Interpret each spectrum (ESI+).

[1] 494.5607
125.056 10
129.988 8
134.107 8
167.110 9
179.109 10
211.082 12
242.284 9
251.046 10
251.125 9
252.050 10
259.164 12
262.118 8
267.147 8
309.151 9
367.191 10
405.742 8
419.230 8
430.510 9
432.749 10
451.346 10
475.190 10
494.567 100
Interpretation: Tentative composition C34H72N+. This scan alone may not settle the call. Retention time: 7.5 min.

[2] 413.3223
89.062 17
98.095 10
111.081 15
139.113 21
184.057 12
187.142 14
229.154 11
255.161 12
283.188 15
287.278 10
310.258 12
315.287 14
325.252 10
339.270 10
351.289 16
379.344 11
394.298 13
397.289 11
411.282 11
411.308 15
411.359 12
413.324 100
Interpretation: Tentative composition C22H46NaO5+. This ion alone may not settle the call. Retention time: 7.2 min.

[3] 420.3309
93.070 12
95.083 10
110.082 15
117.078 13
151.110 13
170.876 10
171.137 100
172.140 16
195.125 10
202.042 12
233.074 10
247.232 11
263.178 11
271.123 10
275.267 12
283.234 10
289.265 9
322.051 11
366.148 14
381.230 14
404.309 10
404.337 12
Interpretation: Tentative composition C22H46NO6+. This scan alone may not settle the call. Retention time: 7.4 min.

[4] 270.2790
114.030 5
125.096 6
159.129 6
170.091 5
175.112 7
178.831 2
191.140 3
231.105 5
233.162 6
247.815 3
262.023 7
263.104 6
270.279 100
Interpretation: Tentative composition C17H36NO+. This scan alone may not settle the call. Retention time: 7.7 min.

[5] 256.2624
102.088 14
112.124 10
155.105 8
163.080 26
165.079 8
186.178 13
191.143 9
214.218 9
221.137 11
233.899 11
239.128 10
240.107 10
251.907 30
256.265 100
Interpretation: Tentative composition C16H34NO+. This scan alone may not settle the call. Retention time: 7.9 min.

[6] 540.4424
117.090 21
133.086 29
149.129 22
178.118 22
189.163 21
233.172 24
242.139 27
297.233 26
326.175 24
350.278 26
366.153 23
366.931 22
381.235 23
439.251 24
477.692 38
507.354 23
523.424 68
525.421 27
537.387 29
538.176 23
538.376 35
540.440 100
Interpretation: Tentative composition C28H62NO8+. This scan alone may not settle the call. Retention time: 7.1 min.

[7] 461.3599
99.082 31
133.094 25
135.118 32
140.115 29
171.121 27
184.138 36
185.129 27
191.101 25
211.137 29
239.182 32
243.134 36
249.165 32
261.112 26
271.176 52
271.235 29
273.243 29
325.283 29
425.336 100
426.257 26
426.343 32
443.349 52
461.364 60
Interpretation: Tentative composition C29H49O4+. This scan alone may not settle the call. Some main peaks are unassigned, so the spectrum may be mixed. Retention time: 7.2 min.

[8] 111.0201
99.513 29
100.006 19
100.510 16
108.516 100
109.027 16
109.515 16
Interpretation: Tentative composition C2H8O3P+. This scan alone may not settle the call. Some main peaks are unassigned, so the spectrum may be mixed. Retention time: 8.0 min.

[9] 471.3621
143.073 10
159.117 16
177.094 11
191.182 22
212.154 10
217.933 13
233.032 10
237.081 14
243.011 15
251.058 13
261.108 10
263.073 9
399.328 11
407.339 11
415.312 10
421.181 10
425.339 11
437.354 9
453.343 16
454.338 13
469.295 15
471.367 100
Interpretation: Tentative composition C25H52NaO6+. This ion alone may not settle the call. Retention time: 7.7 min.

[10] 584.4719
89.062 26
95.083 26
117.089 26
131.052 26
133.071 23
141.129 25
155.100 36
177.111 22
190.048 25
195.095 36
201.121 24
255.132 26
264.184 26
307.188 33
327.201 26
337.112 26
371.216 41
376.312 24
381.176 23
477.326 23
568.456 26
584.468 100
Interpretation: Tentative composition C30H66NO9+. This scan alone may not settle the call. Retention time: 7.1 min.

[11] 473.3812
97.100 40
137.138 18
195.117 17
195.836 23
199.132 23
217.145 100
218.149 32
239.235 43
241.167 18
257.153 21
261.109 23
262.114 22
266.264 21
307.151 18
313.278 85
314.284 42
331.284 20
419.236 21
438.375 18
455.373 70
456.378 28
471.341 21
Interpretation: Ion formula C27H53O6+; adduct and structure open. This scan alone may not settle the call. Retention time: 7.8 min.

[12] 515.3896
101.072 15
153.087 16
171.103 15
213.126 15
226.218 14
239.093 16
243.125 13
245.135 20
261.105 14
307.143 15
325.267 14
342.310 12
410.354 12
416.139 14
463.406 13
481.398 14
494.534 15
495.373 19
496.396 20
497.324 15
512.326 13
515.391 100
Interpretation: Ion formula C27H56NaO7+; adduct and structure open. This ion alone may not settle the call. Retention time: 7.7 min.

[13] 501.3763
97.099 14 C7H13+
99.040 11
100.075 10
123.112 10
129.090 10 C7H13O2+
169.082 10
171.101 22 C9H15O3+
181.118 10
190.109 10
227.126 100 C12H19O4+
228.133 23
245.091 11
245.139 74 C12H21O5+
246.143 14
261.107 11
313.275 92 C19H37O3+
314.271 12
408.979 11
481.351 12
483.366 64 C28H51O6+
484.364 27
498.354 10
Interpretation: Tentative composition C28H53O7+. Retention time: 7.7 min.

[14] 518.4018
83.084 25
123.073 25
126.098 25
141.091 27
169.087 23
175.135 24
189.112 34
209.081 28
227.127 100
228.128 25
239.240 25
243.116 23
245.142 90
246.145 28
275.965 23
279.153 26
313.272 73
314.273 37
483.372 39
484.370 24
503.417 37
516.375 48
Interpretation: Ion formula C28H56NO7+; adduct and structure open. This scan alone may not settle the call. Retention time: 7.7 min.

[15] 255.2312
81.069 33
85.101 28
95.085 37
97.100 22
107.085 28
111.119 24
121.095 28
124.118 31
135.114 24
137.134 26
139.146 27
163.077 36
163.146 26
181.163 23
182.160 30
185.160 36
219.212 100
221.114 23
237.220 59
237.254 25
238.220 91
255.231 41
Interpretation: Ion formula C16H31O2+; adduct and structure open. Some main peaks are unassigned, so the spectrum may be mixed. Retention time: 7.1 min.

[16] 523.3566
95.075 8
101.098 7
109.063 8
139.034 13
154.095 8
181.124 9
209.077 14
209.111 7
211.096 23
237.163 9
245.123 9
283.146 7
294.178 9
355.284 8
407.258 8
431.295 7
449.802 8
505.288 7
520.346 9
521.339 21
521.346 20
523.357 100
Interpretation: Tentative composition C28H52NaO7+. This ion alone may not settle the call. Retention time: 7.7 min.

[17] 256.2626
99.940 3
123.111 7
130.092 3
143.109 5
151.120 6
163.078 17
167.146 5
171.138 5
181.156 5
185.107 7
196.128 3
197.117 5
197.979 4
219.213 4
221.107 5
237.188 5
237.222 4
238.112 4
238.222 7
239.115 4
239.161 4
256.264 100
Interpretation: Ion formula C16H34NO+; adduct and structure open. This scan alone may not settle the call. Retention time: 7.1 min.

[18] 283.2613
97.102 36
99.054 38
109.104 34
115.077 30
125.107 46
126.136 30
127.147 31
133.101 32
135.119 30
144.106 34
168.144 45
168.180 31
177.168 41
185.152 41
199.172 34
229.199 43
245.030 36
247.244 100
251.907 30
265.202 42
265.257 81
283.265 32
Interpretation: Tentative composition C18H35O2+. Some main peaks are unassigned, so the spectrum may be mixed. Retention time: 7.7 min.

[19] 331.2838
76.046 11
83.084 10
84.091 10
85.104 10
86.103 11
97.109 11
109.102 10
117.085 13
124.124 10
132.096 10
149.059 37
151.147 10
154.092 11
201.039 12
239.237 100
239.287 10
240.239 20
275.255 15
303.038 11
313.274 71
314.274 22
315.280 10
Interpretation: Ion formula C19H39O4+; adduct and structure open. Retention time: 7.2 min.

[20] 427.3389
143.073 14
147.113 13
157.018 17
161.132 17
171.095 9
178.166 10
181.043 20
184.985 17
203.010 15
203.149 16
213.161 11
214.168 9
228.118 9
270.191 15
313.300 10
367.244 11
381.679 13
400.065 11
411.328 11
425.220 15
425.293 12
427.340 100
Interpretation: Ion formula C23H48NaO5+; adduct and structure open. This ion alone may not settle the call. Retention time: 7.7 min.

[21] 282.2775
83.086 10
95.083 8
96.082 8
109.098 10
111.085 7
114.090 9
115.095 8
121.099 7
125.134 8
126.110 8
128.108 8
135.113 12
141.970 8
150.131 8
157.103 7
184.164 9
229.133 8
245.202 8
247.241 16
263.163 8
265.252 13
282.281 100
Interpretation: Tentatively the lipid FA 18:1 amide (C18H35NO, [M+H]+). Retention time: 7.2 min.

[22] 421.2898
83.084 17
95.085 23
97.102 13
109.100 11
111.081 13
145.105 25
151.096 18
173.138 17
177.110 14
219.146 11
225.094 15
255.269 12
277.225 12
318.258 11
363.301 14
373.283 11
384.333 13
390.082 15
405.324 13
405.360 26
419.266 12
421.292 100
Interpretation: Tentative composition C23H42NaO5+. This ion alone may not settle the call. Retention time: 7.7 min.

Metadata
Instrument: maXis
Method: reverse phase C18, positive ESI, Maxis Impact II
Run type: blank
Title: Lululemon clothes study
